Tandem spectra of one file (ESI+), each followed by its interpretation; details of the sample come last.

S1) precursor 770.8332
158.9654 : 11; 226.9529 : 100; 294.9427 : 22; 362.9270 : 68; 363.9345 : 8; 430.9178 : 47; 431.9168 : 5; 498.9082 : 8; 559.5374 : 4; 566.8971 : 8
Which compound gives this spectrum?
Reads as salt cluster ion (C8H13O23S2Na10+). (p = 0.84). RT = 722 s

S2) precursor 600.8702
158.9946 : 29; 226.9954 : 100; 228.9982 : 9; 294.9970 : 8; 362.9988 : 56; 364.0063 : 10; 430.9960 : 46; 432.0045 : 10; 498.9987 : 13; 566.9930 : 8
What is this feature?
Reads as inorganic or metal-containing ion. A better scan would help confirm this. (p = 0.70). RT = 784 s

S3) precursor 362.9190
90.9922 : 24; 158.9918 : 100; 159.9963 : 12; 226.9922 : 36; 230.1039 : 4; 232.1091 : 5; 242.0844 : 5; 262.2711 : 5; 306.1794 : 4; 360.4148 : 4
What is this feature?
Reads as inorganic or metal-containing ion. A better scan would help confirm this. (p = 0.78). RT = 790 s

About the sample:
Species named by the depositors: Scleractinia
MS platform: maXis
Preparation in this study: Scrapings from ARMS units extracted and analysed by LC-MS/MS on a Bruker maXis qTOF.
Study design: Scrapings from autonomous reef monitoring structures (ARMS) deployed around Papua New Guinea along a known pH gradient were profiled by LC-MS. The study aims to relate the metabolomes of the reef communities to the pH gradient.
Sample metadata: setting: coral reef with pH gradient, Papua New Guinea; method: maXis qTOF LC-MS; material: ARMS unit scrapings
Data set: Papua New Guinea pH gradient ARMS
